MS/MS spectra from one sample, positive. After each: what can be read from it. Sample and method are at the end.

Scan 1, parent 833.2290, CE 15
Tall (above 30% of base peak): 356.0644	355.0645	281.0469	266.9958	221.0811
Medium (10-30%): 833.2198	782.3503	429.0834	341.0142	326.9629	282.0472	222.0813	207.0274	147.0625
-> Reads as siloxane background ion. RT 6.2 min.

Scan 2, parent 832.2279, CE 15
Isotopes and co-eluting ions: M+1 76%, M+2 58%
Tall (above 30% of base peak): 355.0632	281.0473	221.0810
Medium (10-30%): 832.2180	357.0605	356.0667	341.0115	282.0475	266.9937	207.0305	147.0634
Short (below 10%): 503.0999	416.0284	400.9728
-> Reads as siloxane background ion. RT 6.4 min.

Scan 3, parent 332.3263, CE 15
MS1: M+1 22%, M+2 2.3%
Tall (above 30% of base peak): 332.3265 [C23H42N+ (precursor)]	240.2649 [C16H34N+ (loss of C7H8)]
Medium (10-30%): 91.0534 [C7H7+]
Short (below 10%): 242.2723	241.2683	92.0554	58.0643
-> [M]+ of C23H42N; probably Benzyl-dimethyl-tetradecylammonium, CCCCCCCCCCCCCC[N+](C)(C)Cc1ccccc1 or a near isomer. Class: Benzene and substituted derivatives. This scan alone may not settle the call. RT 6.4 min.
Possible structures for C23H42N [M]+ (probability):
  Benzyl-dimethyl-tetradecylammonium, CCCCCCCCCCCCCC[N+](C)(C)Cc1ccccc1, p=90%
  something else, p=10%

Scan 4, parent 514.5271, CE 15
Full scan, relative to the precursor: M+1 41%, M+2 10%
Tall (above 30% of base peak): 514.5261	422.4663 [C29H60N+ (loss of C7H8)]
Medium (10-30%): 423.4648	240.2641
Short (below 10%): 500.2750	498.2017	453.8695	369.9335	304.7083	258.1083	241.2637	238.1423	198.2178	91.0511
-> C36H68N+; most likely C36H68N as [M]+. No structure assigned. Class: Benzene and substituted derivatives. This scan alone may not settle the call. RT 6.6 min.
Possible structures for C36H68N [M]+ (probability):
  benzyl-methyl-di(tetradecyl)azanium, CCCCCCCCCCCCCC[N+](C)(CCCCCCCCCCCCCC)Cc1ccccc1, p=30%
  CCCCCCCCCCCCCCC[N+](C)(CCCCCCCCCCCCC)Cc1ccccc1 (in silico), p=4%
  something else, p=66%

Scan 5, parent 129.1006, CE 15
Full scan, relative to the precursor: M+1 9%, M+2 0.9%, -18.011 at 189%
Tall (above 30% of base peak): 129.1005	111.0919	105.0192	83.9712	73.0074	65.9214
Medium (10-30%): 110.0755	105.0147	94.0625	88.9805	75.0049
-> Losses from the precursor: H2O + NH3 to 94.0625. No confident formula. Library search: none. RT 7.1 min.

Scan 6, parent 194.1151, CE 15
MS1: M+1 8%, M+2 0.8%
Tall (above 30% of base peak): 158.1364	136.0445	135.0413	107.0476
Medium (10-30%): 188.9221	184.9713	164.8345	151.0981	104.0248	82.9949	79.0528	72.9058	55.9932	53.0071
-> Ion formula probably C11H16NO2+. This scan alone may not settle the call. Some main peaks are unassigned, so the spectrum may be mixed. RT 7.4 min.

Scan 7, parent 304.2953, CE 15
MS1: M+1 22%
Tall (above 30% of base peak): 304.2950 [C21H38N+ (precursor)]	212.2349 [C14H30N+ (loss of C7H8)]	91.0532 [C7H7+]
Short (below 10%): 274.1352	248.9871	235.1713	213.2420	213.2346	202.9305	185.0804	156.1683	118.9855	92.0565	88.8894
-> [M]+ of C21H38N; probably Benzododecinium, CCCCCCCCCCCC[N+](C)(C)Cc1ccccc1 or a near isomer. Class: Benzene and substituted derivatives. This scan alone may not settle the call. RT 7.4 min.
Possible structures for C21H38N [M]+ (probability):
  Benzododecinium, CCCCCCCCCCCC[N+](C)(C)Cc1ccccc1, p=87%
  something else, p=13%

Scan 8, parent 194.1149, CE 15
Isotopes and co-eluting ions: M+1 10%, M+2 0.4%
Tall (above 30% of base peak): 135.0432 [C8H7O2+ (loss of C3H9N)]	107.0478 [C7H7O+ (loss of C4H9NO)]
Medium (10-30%): 194.1114	190.0800	163.9749	161.1828	153.9169	136.8487	128.0664	110.0021	102.9863	102.0079	101.0323	74.9266
-> Ion formula C11H16NO2+; adduct and structure open. This scan alone may not settle the call. RT 7.9 min.

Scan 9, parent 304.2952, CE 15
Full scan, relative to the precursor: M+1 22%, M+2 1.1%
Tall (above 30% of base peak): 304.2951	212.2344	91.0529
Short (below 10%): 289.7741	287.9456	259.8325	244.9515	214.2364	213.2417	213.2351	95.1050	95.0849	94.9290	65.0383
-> Ranked ion formulas (unconfirmed): C16H38N3O2+ 0.27. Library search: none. RT 8.3 min.

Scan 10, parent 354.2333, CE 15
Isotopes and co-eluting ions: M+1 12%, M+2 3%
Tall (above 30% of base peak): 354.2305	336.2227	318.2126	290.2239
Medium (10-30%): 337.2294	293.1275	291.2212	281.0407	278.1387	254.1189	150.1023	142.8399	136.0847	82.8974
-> Losses from the precursor: H2O to 336.2227, 2 H2O to 318.2126. No confident formula. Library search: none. RT 8.3 min.

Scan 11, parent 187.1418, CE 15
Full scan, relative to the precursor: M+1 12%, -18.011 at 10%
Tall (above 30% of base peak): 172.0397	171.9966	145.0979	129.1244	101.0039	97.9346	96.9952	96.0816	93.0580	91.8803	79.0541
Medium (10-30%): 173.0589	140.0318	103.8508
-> No confident formula. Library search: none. RT 8.5 min.

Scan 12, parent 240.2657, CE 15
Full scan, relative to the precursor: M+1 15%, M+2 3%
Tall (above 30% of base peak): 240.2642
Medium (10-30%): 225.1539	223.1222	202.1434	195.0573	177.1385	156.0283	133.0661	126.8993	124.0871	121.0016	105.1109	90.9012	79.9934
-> Ion formula C16H34N+; adduct and structure open. Possibly formed in the source. Some main peaks are unassigned, so the spectrum may be mixed. RT 8.5 min.

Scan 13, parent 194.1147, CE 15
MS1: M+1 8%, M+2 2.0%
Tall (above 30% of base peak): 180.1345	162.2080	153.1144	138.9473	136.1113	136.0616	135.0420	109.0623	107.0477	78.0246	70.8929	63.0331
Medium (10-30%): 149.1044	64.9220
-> Ion formula C11H16NO2+; adduct and structure open. This scan alone may not settle the call. Some main peaks are unassigned, so the spectrum may be mixed. RT 8.6 min.

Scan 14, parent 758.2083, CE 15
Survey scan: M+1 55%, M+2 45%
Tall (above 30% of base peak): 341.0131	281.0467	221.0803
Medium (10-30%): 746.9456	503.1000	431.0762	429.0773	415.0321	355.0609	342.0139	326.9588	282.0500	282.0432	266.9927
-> Ranked ion formulas (unconfirmed): C32H40NO20+ 0.11; C39H36NO15+ 0.09. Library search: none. RT 8.7 min.

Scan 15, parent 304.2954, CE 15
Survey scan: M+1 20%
Tall (above 30% of base peak): 304.2961 [C21H38N+ (precursor)]	212.2359 [C14H30N+ (loss of C7H8)]	91.0533 [C7H7+]
Short (below 10%): 298.2407	296.0794	287.7461	213.2339	206.0497	195.1185	153.0526	147.0802	109.0734	97.0646	92.0560
-> Benzododecinium, CCCCCCCCCCCC[N+](C)(C)Cc1ccccc1 or a close isomer (C21H38N, [M]+). Class: Benzene and substituted derivatives. This scan alone may not settle the call. RT 9.1 min.
Possible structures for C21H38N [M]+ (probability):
  Benzododecinium, CCCCCCCCCCCC[N+](C)(C)Cc1ccccc1, p=91%
  something else, p=9%

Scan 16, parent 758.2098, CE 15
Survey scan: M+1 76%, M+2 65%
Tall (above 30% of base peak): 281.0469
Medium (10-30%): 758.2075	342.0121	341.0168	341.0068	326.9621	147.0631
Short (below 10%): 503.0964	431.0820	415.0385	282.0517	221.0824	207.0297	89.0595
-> Reads as siloxane background ion. This scan alone may not settle the call. RT 9.3 min.

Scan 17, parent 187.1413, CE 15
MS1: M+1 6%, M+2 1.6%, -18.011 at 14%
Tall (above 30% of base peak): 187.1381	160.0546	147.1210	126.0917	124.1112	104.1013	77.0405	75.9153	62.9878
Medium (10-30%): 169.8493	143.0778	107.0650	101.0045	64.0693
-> No confident formula. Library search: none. RT 9.3 min.

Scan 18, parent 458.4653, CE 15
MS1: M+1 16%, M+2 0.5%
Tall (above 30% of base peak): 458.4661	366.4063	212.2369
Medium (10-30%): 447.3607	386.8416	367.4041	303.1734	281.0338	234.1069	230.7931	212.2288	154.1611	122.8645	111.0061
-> Ion formula probably C32H60N+. This scan alone may not settle the call. Some main peaks are unassigned, so the spectrum may be mixed. RT 9.3 min.

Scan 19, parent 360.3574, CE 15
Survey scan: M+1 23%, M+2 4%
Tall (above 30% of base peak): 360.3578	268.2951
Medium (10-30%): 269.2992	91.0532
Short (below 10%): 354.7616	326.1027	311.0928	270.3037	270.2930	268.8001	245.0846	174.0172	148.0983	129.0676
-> Ion formula C25H46N+; adduct and structure open. This scan alone may not settle the call. RT 9.5 min.

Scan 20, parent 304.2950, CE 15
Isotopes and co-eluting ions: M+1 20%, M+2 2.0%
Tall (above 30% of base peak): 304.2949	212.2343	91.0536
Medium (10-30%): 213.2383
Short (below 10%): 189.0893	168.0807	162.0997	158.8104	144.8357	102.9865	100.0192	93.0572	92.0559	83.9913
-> Ranked ion formulas (unconfirmed): C16H38N3O2+ 0.18. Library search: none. RT 9.8 min.

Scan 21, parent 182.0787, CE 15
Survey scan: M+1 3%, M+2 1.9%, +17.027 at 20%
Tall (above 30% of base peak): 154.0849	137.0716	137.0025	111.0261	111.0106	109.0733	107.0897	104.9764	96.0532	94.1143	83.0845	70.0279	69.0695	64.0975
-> Ion formula probably C9H12NO3+. This scan alone may not settle the call. Some main peaks are unassigned, so the spectrum may be mixed. RT 9.9 min.

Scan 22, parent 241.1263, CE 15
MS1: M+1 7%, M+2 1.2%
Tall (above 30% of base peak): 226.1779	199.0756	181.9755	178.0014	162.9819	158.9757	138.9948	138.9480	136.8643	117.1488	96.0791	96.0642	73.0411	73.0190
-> Ion formula probably C10H17N4O3+. This scan alone may not settle the call. Some main peaks are unassigned, so the spectrum may be mixed. RT 10.0 min.

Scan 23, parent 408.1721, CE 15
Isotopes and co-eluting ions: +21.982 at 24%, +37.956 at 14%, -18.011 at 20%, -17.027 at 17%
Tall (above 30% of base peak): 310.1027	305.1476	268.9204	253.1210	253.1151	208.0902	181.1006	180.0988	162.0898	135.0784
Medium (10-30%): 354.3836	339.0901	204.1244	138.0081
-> Ranked ion formulas (unconfirmed): C19H26N3O7+ 0.08. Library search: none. RT 10.1 min.

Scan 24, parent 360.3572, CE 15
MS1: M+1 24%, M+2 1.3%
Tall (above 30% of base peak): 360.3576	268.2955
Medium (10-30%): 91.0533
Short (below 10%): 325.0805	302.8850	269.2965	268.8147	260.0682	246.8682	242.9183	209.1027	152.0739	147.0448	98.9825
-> Ion formula probably C25H46N+. This scan alone may not settle the call. RT 10.7 min.

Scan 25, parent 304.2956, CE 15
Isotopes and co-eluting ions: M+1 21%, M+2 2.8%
Tall (above 30% of base peak): 304.2959 [C21H38N+ (precursor)]	212.2339 [C14H30N+ (loss of C7H8)]	91.0534 [C7H7+]
Medium (10-30%): 213.2398
Short (below 10%): 265.1431	243.1694	219.1111	213.8233	213.2342	163.9946	160.0939	142.9318	121.9644	83.0857 [C6H11+]
-> [M]+ of C21H38N; a weak lead is Benzododecinium, CCCCCCCCCCCC[N+](C)(C)Cc1ccccc1 or something close to it. Class: Benzene and substituted derivatives. This scan alone may not settle the call. RT 10.8 min.
Possible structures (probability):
  Benzododecinium, CCCCCCCCCCCC[N+](C)(C)Cc1ccccc1 as [M]+, p=58%
  N-benzyltetradecan-1-amine, CCCCCCCCCCCCCCNCc1ccccc1 as [M+H]+, p=4%
  something else, p=38%

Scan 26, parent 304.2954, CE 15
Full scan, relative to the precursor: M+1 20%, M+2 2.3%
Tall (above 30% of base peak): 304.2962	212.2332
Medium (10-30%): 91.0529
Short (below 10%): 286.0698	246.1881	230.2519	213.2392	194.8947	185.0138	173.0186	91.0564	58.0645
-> Ion formula C21H38N+; adduct and structure open. This scan alone may not settle the call. RT 11.5 min.

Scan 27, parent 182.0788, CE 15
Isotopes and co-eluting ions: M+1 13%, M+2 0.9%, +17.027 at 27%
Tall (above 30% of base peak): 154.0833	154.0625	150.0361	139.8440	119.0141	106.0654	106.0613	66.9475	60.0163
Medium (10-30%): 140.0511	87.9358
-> Ion formula probably C9H12NO3+. This scan alone may not settle the call. RT 12.0 min.

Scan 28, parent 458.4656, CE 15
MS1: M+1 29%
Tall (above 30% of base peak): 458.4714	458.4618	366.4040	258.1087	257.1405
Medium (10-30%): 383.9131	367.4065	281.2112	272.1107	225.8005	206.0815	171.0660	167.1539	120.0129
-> Ion formula probably C32H60N+. This scan alone may not settle the call. Some main peaks are unassigned, so the spectrum may be mixed. RT 12.1 min.

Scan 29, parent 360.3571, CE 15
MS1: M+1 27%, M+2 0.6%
Tall (above 30% of base peak): 360.3572 [C25H46N+ (precursor)]	268.2956 [C18H38N+ (loss of C7H8)]
Medium (10-30%): 269.3011	91.0527 [C7H7+]
Short (below 10%): 334.2623	323.9813	304.2505	258.8783	240.0676	226.1037	135.8208	135.0826	112.0516	58.0654 [C3H8N+]
-> [M]+ of C25H46N; a weak lead is Cetalkonium, CCCCCCCCCCCCCCCC[N+](C)(C)Cc1ccccc1 or something close to it. Class: Benzene and substituted derivatives. This scan alone may not settle the call. RT 12.2 min.
Possible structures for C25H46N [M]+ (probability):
  Cetalkonium, CCCCCCCCCCCCCCCC[N+](C)(C)Cc1ccccc1, p=58%
  benzyl-(2-ethyltetradecyl)-dimethylazanium, CCCCCCCCCCCCC(CC)C[N+](C)(C)Cc1ccccc1, p=3%
  benzyl-dimethyl-(2-methylpentadecyl)azanium, CCCCCCCCCCCCCC(C)C[N+](C)(C)Cc1ccccc1, p=3%
  something else, p=36%

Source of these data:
Mass spectrometer: Waters SYNAPT G2-S
